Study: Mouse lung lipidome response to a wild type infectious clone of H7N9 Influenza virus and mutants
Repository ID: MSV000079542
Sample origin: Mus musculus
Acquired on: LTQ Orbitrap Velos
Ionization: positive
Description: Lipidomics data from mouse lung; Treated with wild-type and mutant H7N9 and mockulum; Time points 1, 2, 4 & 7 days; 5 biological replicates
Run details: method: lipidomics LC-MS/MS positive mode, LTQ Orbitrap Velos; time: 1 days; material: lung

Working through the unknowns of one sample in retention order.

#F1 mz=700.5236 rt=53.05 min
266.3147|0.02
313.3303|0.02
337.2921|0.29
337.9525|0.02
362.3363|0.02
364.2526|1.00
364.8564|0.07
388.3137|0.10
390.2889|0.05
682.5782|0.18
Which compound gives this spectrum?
The ion is C39H75NO7P+. Likely class: Glycerophospholipids. A better scan would help confirm this.

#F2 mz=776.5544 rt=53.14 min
184.0224|0.03
292.2916|0.02
385.3057|0.01
386.3717|0.02
387.3228|0.40 "C26H43O2+"
388.3118|0.25
389.3782|0.10 "C27H49O+"
390.3013|1.00
391.2757|0.06
392.2857|0.03
510.3672|0.01
635.6394|0.17
716.6056|0.01
758.6405|0.19
What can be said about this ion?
The ion is C45H79NO7P+. Likely class: Glycerophospholipids. A better scan would help confirm this.

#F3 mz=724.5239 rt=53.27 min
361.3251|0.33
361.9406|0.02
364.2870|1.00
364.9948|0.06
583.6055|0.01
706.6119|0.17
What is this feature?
The ion is C41H75NO7P+. Likely class: Glycerophospholipids. A better scan would help confirm this.

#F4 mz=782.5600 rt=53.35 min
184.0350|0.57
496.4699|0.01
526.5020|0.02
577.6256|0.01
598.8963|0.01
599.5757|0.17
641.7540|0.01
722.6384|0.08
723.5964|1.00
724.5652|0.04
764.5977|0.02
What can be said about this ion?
Best ion formula, uncertain: C42H82NNaO8P+. A better scan would help confirm this.

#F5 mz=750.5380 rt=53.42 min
184.0634|0.03
361.3373|0.26
364.3006|0.64
365.2932|0.03
386.3099|0.01
387.3239|0.33 "C26H43O2+"
387.9938|0.02
390.2874|1.00
390.9574|0.05
609.6041|0.10
690.5657|0.01
732.6119|0.25
Annotation?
Best ion formula, uncertain: C43H77NO7P+. A better scan would help confirm this.

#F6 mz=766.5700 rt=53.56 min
184.0034|1.00
478.3472|0.06
479.3127|0.02
480.4089|0.02
496.4263|0.01
504.3632|0.01
526.3746|0.10
583.5806|0.01
625.5557|0.93 "C42H73O3+"
626.4781|0.02
637.8082|0.02
638.6101|0.08
706.5416|0.05
707.5312|0.20 "C42H76O6P+ loss of C2H5NO"
721.5630|0.01
748.5612|0.03
Annotation?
Best ion formula, uncertain: C44H81NO7P+.

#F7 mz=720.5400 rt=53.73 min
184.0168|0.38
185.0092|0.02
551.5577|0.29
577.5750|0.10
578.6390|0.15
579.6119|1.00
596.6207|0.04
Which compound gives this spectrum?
Best ion formula, uncertain: C39H77NO8P+. What was isolated is the M+2 isotope of that ion.

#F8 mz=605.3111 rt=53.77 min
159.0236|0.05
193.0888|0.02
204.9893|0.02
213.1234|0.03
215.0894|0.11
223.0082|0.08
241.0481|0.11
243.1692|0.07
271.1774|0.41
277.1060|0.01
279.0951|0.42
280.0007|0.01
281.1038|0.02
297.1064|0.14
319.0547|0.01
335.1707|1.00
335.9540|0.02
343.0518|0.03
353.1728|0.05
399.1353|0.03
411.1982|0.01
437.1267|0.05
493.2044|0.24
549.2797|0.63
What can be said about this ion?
The ion is C33H51O6P2+. A better scan would help confirm this.

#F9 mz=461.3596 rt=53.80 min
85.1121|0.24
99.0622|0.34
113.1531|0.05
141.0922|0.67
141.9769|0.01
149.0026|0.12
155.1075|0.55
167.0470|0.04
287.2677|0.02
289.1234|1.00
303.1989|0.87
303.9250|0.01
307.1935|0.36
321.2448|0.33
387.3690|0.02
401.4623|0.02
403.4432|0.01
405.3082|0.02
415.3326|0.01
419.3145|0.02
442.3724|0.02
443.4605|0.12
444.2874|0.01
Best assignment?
The ion is C29H49O4+. A better scan would help confirm this. Much of the strong signal is not assigned to this ion.

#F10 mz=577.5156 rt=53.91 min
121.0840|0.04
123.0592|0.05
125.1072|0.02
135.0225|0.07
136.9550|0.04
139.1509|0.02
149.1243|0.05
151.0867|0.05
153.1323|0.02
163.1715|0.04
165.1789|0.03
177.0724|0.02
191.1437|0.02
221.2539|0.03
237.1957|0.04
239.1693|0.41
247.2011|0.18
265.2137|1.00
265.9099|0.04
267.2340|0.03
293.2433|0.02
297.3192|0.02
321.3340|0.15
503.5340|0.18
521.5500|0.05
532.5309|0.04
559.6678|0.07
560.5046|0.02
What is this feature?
The ion is C37H69O4+. A better scan would help confirm this.

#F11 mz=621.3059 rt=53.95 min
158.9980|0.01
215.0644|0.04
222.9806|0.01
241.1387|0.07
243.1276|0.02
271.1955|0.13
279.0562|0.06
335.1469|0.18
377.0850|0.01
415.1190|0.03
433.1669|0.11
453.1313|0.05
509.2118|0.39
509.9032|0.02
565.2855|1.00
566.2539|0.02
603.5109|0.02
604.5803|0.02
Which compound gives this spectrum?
The ion is C33H51O7P2+. A better scan would help confirm this.

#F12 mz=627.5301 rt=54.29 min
91.0540|0.27 "C7H7+"
93.0696|0.18 "C7H9+"
95.0853|0.48 "C7H11+"
97.1009|0.15 "C7H13+"
105.0695|0.26 "C8H9+"
107.0852|0.12 "C8H11+"
109.1009|0.26 "C8H13+"
111.1164|0.07 "C8H15+"
117.0695|0.11 "C9H9+"
119.0851|0.34 "C9H11+"
121.1007|0.13 "C9H13+"
123.1164|0.14 "C9H15+"
129.0693|0.05 "C10H9+"
131.0850|0.12 "C10H11+"
133.1006|0.25 "C10H13+"
135.1163|0.07 "C10H15+"
137.1320|0.06 "C10H17+"
145.1006|0.08 "C11H13+"
147.1162|0.10 "C11H15+"
157.1005|0.07 "C12H13+"
161.1317|0.06 "C12H17+"
171.1162|0.06 "C13H15+"
175.1472|0.05 "C13H19+"
203.1785|0.23 "C15H23+"
267.2667|0.05 "C18H35O+"
341.3036|1.00 "C21H41O3+"
395.3141|0.10 "C24H43O4+"
627.5311|0.21 "precursor"
Best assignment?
Best ion formula, uncertain: C41H71O4+.

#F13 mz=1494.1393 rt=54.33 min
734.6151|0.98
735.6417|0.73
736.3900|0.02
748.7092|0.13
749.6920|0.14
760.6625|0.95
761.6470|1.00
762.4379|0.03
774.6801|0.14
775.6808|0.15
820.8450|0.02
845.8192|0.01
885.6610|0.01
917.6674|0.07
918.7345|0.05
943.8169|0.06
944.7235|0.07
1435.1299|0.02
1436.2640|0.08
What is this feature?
Best ion formula, uncertain: C80H164N2NaO16P2+. This ion alone may not settle the call. Much of the strong signal is not assigned to this ion.

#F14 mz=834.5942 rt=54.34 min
184.0297|1.00
267.9607|0.01
355.0486|0.01
371.0797|0.01
429.1652|0.01
479.3446|0.01
506.2521|0.02
524.4124|0.02
550.4210|0.02
560.3387|0.02
578.3899|0.01
649.5867|0.08
650.5580|0.11
651.5369|0.05
773.5731|0.08
774.5785|0.66 "C46H81NO6P+ loss of C2H4O2"
775.5626|0.28 "C46H80O7P+ loss of C2H5NO"
816.4977|0.06
What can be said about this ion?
A weak lead: PC 40:6, C48H84NO8P, [M+H]+. A better scan would help confirm this.

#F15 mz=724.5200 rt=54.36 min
266.2469|0.02
361.2717|0.29 "C23H37O3+"
364.2580|1.00 "C18H39NO4P+"
583.5133|0.01
599.5272|0.02
600.5499|0.10
679.4851|0.01
706.5448|0.16
What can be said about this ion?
The ion is C41H75NO7P+. Likely class: Glycerophospholipids. A better scan would help confirm this.

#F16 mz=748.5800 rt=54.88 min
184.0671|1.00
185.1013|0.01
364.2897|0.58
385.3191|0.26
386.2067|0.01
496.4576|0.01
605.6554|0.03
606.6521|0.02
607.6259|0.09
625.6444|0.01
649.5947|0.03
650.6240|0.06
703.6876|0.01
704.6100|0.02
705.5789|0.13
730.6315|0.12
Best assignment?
Best ion formula, uncertain: C41H83NO8P+. A better scan would help confirm this. Much of the strong signal is not assigned to this ion.

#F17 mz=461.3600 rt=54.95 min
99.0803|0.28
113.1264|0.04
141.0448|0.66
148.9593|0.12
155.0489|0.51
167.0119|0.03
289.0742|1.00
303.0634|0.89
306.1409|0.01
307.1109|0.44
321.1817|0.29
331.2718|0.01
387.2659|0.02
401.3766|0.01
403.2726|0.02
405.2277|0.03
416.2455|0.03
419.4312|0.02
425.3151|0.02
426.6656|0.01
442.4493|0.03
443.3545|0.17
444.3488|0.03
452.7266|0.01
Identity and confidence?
Best ion formula, uncertain: C29H49O4+. A better scan would help confirm this. Much of the strong signal is not assigned to this ion.

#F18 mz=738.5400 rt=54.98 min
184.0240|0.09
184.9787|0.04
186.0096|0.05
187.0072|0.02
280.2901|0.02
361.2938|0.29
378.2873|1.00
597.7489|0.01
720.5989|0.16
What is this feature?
Best ion formula, uncertain: C42H77NO7P+. Likely class: Glycerophospholipids. A better scan would help confirm this.

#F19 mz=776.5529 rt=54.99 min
91.0540|0.02
93.0696|0.03
95.0853|0.02
104.1067|0.01
105.0695|0.02
107.0852|0.02
109.1008|0.01
117.0695|0.01
119.0851|0.02
121.1007|0.02
124.9993|0.03
131.0851|0.02
133.1006|0.02
135.1163|0.01
145.1006|0.01
147.1161|0.01
159.1162|0.01
164.0077|0.01
184.0724|1.00 "C5H15NO4P+"
292.2988|0.02
294.3145|0.03
385.2725|0.12 "C25H37O3+"
387.2877|0.12 "C25H39O3+"
390.2753|0.03
392.2908|0.04
Annotation?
Best ion formula, uncertain: C45H79NO7P+. Likely class: Glycerophospholipids.
